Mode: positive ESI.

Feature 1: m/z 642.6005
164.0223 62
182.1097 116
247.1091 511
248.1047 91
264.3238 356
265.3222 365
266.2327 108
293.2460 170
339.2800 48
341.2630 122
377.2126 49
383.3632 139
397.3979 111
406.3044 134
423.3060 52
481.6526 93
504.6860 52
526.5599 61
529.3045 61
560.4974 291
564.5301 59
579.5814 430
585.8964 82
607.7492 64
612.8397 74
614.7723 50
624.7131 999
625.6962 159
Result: Tentative composition C39H80NO5+. It comes off at 63.2 min.

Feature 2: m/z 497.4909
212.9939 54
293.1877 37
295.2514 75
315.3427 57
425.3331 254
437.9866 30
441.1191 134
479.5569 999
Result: Tentative composition C32H65O3+. A better scan would help confirm this. Some main peaks are unassigned, so the spectrum may be mixed. It comes off at 63.6 min.

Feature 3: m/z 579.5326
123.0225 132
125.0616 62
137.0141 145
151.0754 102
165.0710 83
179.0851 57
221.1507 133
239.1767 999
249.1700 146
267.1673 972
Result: Composition C37H71O4+; not identified further. A better scan would help confirm this. It comes off at 63.2 min.

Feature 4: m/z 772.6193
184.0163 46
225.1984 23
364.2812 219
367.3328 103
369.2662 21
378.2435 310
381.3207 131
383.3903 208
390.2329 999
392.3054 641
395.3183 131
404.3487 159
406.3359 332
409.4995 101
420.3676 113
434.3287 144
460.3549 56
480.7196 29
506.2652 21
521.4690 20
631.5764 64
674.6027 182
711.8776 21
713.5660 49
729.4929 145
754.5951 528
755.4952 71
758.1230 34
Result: Composition C44H87NO7P+; not identified further. A better scan would help confirm this. It comes off at 63.6 min.

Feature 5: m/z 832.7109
184.0757 152 C12H10NO+
311.2994 50
414.2636 25
448.3154 22
475.5131 60
492.3975 47
493.4814 45
632.7737 48
633.7670 43
668.7218 121
669.7109 304
670.6636 999
671.4911 48
691.6343 34
751.3617 279
752.4321 20
773.5043 191
774.1383 23
787.9944 33
789.5420 188
811.3375 28
814.6958 124
824.1755 20
Result: Tentative composition C48H99NO7P+. It comes off at 63.4 min.

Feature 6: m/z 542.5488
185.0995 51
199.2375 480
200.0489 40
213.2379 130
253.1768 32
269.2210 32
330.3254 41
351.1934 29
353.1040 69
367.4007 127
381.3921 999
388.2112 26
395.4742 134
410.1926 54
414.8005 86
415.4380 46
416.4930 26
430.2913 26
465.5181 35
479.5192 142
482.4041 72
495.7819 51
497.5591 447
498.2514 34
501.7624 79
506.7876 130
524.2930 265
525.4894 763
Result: Tentative composition C34H72NO3+. A better scan would help confirm this. Some main peaks are unassigned, so the spectrum may be mixed. It comes off at 63.7 min.

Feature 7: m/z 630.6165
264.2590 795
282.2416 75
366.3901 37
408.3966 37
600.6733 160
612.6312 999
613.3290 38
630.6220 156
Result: Composition C42H80NO2+; not identified further. A better scan would help confirm this. Some main peaks are unassigned, so the spectrum may be mixed. It comes off at 63.6 min.

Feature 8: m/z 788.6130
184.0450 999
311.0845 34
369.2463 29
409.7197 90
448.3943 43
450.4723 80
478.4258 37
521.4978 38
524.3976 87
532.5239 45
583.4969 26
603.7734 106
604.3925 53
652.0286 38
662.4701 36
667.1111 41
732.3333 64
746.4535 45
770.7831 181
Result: Tentative composition C44H87NO8P+. It comes off at 63.6 min.

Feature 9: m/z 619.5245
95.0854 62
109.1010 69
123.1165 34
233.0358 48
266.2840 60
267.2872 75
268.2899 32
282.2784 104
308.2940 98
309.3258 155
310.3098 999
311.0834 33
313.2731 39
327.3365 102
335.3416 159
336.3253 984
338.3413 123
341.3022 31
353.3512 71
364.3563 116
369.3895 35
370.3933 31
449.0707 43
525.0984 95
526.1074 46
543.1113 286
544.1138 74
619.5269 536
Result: Tentative composition C37H72NaO5+. A better scan would help confirm this. Some main peaks are unassigned, so the spectrum may be mixed. It comes off at 63.4 min.

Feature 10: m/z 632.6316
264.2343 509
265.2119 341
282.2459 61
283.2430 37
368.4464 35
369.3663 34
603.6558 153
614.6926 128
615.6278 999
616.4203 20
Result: Composition C42H82NO2+; not identified further. A better scan would help confirm this. It comes off at 63.2 min.

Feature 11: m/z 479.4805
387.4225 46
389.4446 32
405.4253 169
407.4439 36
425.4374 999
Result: Tentative composition C32H63O2+. A better scan would help confirm this. It comes off at 63.6 min.

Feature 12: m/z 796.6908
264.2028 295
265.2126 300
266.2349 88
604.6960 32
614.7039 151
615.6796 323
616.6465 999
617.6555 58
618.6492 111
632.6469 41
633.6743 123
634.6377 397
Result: Composition C48H92NO7+; not identified further. What was isolated is the M+2 isotope of that ion. It comes off at 63.2 min.

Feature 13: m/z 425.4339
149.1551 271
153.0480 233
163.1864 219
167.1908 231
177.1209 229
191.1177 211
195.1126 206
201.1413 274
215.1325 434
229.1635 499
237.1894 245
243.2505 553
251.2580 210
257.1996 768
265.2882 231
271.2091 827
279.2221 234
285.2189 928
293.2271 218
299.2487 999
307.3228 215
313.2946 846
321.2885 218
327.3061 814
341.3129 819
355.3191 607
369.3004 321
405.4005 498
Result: Tentative composition C28H57O2+. Some main peaks are unassigned, so the spectrum may be mixed. It comes off at 63.7 min.

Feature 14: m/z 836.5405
91.0543 27
95.0854 38
109.1011 32
119.0852 30
121.1011 24
133.1012 26
135.1167 24
161.1322 25
184.0730 177 C5H15NO4P+
207.9978 28
262.2522 67 C18H32N+
264.2677 68 C18H34N+
273.2572 39
278.2838 150 C19H36N+
290.2838 999 C20H36N+
292.2990 29
308.2943 98 C20H38NO+
341.3039 50 C21H41O3+
384.3856 26
651.5337 130
656.6353 102
658.6495 43
674.6409 22
Result: C46H79NO10P+; most likely C46H78NO10P as [M+H]+. No structure assigned. It comes off at 63.1 min.

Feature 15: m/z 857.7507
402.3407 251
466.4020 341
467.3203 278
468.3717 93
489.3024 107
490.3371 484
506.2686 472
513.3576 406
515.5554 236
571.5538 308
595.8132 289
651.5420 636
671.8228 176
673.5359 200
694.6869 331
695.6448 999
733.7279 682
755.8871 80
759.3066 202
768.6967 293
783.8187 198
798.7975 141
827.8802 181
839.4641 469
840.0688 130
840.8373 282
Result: Tentative composition C50H101N2O8+. A better scan would help confirm this. It comes off at 63.3 min.

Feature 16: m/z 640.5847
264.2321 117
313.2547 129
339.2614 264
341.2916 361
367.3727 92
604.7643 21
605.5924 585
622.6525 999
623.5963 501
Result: Tentative composition C39H78NO5+. A better scan would help confirm this. Some main peaks are unassigned, so the spectrum may be mixed. It comes off at 63.3 min.

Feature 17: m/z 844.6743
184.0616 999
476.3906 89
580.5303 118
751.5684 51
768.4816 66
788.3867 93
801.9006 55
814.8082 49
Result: Tentative composition C48H95NO8P+. A better scan would help confirm this. It comes off at 63.3 min.

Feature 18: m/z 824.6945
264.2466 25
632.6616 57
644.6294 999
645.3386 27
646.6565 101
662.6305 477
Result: Composition C49H94NO8+; not identified further. A better scan would help confirm this. It comes off at 63.6 min.

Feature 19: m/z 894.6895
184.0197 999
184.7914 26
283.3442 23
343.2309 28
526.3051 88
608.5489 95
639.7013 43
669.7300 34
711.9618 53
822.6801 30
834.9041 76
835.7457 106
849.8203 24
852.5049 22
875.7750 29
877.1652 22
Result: Composition C52H97NO8P+; not identified further. A better scan would help confirm this. It comes off at 63.3 min.

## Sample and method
Organism or sample type: Mus musculus
Acquired on: LTQ Orbitrap Velos
Run details: treatment: West Nile virus E218A mutant; method: LC-MS/MS lipidomics, positive mode, C18 150 mm; extract: MPLEx chloroform/methanol, lipid phase; time: 1 days; material: brain cortex; strain: C57BL/6J
Title: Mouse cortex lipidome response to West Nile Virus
